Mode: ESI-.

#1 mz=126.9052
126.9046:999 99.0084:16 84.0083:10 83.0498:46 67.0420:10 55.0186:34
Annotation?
Not annotated. The spectrum may be mixed. Eluted at 11 s. CE 35.

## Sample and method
Organism or sample type: Homo sapiens
MS platform: Thermo Orbitrap Fusion Lumos Tribrid
Material: pre-infusion CD19 CAR-T cells
Clinical group: leukemia
Method: reversed-phase negative mode
Sample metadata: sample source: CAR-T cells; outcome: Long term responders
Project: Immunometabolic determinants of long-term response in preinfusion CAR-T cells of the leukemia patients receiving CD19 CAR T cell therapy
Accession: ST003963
